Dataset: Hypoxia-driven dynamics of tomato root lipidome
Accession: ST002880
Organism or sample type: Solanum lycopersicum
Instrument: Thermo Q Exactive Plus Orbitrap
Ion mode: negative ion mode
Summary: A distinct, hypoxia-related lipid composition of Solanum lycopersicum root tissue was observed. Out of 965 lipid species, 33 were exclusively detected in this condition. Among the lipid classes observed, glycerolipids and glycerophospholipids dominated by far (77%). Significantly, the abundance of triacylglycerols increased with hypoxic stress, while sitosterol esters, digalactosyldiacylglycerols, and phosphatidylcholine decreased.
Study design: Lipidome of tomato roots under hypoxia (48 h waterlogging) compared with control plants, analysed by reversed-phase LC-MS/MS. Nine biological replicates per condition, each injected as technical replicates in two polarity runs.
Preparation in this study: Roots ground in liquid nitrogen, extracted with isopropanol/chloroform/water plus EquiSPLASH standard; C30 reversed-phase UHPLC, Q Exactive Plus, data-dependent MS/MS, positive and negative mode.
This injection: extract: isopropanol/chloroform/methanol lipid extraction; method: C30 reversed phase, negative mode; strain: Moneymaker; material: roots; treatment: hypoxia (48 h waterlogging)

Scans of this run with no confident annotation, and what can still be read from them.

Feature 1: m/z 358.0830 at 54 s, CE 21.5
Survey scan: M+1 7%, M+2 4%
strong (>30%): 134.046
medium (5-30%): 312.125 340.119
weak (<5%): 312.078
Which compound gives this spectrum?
Likely formula C11H15N5O4S ([M+HCOO]-, ion C12H16N5O6S-). Confidence 0.77.
Annotated peaks: 134.046 = C4H8NO4-
Candidates for C11H15N5O4S [M+HCOO]-, with the chance of each: 12% 5'-Deoxy-5'-(methylsulfinyl)adenosine, C[S+]([O-])CC1OC(n2cnc3c(N)ncnc32)C(O)C1O | 4% CSOCC1OC(n2cnc3c(N)ncnc32)C(O)C1O | 84% not listed

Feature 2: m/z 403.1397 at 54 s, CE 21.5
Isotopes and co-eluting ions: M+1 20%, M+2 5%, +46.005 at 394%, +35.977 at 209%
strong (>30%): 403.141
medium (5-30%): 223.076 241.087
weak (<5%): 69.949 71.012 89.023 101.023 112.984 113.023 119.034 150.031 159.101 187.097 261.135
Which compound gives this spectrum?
Likely formula C21H24O8 ([M-H]-, ion C21H23O8-). Confidence 0.82.
Annotated peaks: 223.076 = C15H11O2- | 241.087 = C15H13O3- | 403.141 = C21H23O8- (precursor)

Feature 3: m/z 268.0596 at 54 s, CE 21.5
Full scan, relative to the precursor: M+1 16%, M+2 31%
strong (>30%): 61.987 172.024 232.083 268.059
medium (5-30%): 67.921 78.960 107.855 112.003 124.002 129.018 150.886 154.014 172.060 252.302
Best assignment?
Tentative composition C9H15ClNO6-.

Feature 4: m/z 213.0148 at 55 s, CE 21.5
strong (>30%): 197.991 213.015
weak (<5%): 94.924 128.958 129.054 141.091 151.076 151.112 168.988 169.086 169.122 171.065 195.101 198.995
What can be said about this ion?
Formula candidates: C7H5N2O6-, score 0.14.

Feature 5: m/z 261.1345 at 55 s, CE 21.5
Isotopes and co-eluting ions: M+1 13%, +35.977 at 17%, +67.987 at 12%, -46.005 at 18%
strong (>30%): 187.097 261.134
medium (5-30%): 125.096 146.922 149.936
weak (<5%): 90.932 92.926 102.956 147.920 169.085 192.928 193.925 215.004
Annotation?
Tentative composition C12H21O6-. Confidence 0.89.
Annotated peaks: 187.097 = C9H15O4- (loss of C3H6O2) | 261.134 = C12H21O6- (precursor)

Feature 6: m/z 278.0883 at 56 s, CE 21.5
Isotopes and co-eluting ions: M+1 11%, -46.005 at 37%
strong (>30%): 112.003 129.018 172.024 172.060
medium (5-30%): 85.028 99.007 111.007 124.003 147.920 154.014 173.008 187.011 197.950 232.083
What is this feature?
Composition C10H16NO8-; not identified further.

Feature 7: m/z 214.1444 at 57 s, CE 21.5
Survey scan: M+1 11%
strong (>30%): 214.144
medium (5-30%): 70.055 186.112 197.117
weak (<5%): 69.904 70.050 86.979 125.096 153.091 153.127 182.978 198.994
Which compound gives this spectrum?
Neutral losses: NH3 to 197.117, C2H4 to 186.112.

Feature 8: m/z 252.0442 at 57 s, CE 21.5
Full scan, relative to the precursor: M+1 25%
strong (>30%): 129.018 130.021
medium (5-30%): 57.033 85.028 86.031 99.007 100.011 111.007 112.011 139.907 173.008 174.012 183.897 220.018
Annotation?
Tentative composition C8H11O9-. The selected precursor is its M+1 isotope peak.

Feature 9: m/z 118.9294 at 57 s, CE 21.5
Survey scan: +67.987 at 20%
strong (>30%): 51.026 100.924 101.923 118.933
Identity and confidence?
Reads as inorganic or metal-containing ion. This scan alone may not settle the call. Confidence 0.78.

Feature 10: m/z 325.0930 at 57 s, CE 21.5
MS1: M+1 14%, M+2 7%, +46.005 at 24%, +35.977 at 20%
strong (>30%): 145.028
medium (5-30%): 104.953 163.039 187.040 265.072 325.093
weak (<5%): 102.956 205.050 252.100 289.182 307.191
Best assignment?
Composition C15H17O8-; not identified further.

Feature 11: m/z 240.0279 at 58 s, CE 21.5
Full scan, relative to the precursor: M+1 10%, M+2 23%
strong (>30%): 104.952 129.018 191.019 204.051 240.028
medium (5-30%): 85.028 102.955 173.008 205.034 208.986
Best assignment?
Neutral losses: CH5N to 208.986, HCl to 204.051.

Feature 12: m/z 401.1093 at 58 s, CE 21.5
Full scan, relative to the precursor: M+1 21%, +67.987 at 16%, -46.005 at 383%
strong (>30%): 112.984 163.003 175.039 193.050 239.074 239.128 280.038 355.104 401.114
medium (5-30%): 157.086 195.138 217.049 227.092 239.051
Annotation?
Tentative composition C17H21O11-. Confidence 0.74.
Annotated peaks: 175.039 = C10H7O3- | 193.050 = C10H9O4- | 227.092 = C11H15O5- | 239.128 = C13H19O4- | 355.104 = C16H19O9- (loss of CH2O2)

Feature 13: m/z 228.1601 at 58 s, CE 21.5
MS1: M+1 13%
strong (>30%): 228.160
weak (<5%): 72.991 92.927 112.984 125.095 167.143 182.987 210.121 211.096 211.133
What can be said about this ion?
Neutral losses: NH3 to 211.133. Formula candidates: C12H22NO3-, score 0.70. The first would be C12H23NO3 as [M-H]-. If C12H22NO3-: main product ions: 211.133 C12H19O3-, 167.143 C11H19O-.

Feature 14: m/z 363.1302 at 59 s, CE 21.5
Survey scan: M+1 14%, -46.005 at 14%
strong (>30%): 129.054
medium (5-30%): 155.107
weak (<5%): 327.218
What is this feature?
Tentative composition C15H23O10-. This ion alone may not settle the call.

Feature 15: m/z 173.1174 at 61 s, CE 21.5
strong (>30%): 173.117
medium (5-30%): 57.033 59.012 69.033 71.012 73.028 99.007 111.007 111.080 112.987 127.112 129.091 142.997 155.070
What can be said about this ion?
Neutral losses: CH2O2 to 127.112. The spectrum may be mixed.

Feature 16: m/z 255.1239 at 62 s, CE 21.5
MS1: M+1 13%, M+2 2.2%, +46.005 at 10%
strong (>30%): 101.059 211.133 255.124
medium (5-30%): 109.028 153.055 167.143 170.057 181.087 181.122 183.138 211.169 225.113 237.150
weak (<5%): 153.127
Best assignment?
Composition C13H19O5-; not identified further.

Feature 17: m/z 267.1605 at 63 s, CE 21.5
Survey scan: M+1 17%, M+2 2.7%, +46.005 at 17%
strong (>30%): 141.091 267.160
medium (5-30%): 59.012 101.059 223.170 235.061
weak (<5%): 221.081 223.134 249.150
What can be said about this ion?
Composition C15H23O4-; not identified further.

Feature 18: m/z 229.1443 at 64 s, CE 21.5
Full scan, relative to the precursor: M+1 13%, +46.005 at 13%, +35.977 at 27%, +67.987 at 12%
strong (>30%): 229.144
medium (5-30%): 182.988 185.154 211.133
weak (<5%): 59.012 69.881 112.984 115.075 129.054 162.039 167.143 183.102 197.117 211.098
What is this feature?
Likely formula C12H22O4 ([M-H]-, ion C12H21O4-). Class: Fatty Acyls. Confidence 0.86.
Annotated peaks: 167.143 = C11H19O- (loss of CH2O3) | 183.102 = C10H15O3- (loss of C2H6O) | 185.154 = C11H21O2- (loss of CO2) | 211.133 = C12H19O3- (loss of H2O) | 229.144 = C12H21O4- (precursor)
Candidates for C12H22O4 [M-H]-, with the chance of each: 30% Dodecanedioic acid, O=C(O)CCCCCCCCCCC(=O)O | 15% 2-heptyl-3-methylbutanedioic acid, CCCCCCCC(C(=O)O)C(C)C(=O)O | 55% not listed

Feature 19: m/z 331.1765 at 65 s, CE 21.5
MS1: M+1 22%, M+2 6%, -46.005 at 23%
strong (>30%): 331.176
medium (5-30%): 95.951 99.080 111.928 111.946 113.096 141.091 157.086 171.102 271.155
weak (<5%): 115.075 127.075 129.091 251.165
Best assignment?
Tentative composition C16H27O7-. This ion alone may not settle the call.

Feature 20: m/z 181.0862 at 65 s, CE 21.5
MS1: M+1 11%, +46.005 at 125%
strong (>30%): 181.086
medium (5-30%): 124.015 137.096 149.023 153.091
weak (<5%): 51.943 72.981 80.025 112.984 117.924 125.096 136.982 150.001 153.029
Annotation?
Neutral losses: CO to 153.091, CO2 to 137.096.

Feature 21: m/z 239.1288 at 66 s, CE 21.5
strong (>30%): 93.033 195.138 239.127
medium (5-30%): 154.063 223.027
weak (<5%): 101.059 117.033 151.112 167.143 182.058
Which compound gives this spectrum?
Tentative composition C13H19O4-. This scan alone may not settle the call. The spectrum may be mixed.

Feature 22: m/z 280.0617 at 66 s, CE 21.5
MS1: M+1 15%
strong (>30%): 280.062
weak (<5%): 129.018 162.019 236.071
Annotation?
Likely formula C16H11NO4 ([M-H]-, ion C16H10NO4-). This scan alone may not settle the call. Confidence 0.76.
Annotated peaks: 236.071 = C15H10NO2- (loss of CO2) | 280.062 = C16H10NO4- (precursor)
Candidates for C16H11NO4 [M-H]-, with the chance of each: 30% 3-[(Benzofuran-2-carbonyl)-amino]-benzoic acid, O=C(O)c1cccc(NC(=O)c2cc3ccccc3o2)c1 | 11% 4-(1-benzofuran-2-carbonylamino)benzoic acid, O=C(O)c1ccc(NC(=O)c2cc3ccccc3o2)cc1 | 3% 2-benzyl-1,3-dioxoisoindole-5-carboxylic acid, O=C(O)c1ccc2c(c1)C(=O)N(Cc1ccccc1)C2=O | 56% not listed

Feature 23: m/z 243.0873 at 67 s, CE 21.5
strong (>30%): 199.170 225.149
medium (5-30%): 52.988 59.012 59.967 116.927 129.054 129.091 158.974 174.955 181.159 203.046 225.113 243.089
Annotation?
Tentative composition C11H15O6-. This ion alone may not settle the call. The spectrum may be mixed.

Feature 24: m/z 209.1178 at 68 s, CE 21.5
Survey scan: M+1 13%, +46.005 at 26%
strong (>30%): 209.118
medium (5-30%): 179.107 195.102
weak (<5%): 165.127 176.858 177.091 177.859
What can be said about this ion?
Tentative composition C12H17O3-. Possibly formed in the source. Confidence 0.84.
Annotated peaks: 177.091 = C11H13O2- (loss of CH4O) | 179.107 = C11H15O2- (loss of CH2O) | 195.102 = C11H15O3- (loss of CH2) | 209.118 = C12H17O3- (precursor)

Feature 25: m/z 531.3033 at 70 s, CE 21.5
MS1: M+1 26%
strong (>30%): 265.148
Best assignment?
Composition C24H51O8S2-; not identified further. Class: Organic sulfuric acids and derivatives. This ion alone may not settle the call. Confidence 0.96.
Annotated peaks: 265.148 = C12H25O4S-

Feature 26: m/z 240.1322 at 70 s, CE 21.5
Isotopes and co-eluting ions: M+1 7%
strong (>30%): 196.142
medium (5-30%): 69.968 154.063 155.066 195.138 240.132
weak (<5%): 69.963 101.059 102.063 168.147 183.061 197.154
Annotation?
Tentative composition C13H19O4-. The selected precursor is its M+1 isotope peak.

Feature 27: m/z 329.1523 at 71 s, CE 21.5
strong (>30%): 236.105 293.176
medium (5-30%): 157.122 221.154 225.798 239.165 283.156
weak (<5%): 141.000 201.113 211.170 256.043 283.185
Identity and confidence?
Likely formula C17H26O4 ([M+Cl]-, ion C17H26ClO4-). Confidence 0.75. The spectrum may be mixed.
Annotated peaks: 221.154 = C14H21O2- | 239.165 = C14H23O3- (loss of C3H3ClO) | 293.176 = C17H25O4- (loss of HCl)

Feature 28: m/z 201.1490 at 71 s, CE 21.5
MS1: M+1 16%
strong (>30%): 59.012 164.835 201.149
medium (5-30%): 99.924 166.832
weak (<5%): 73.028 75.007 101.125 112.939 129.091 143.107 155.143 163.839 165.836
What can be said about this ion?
Tentative composition C11H21O3-.

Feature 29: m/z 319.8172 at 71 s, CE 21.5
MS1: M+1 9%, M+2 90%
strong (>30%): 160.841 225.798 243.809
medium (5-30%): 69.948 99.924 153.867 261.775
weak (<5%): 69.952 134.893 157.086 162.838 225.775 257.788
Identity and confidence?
Reads as inorganic or metal-containing ion. Confidence 0.80.
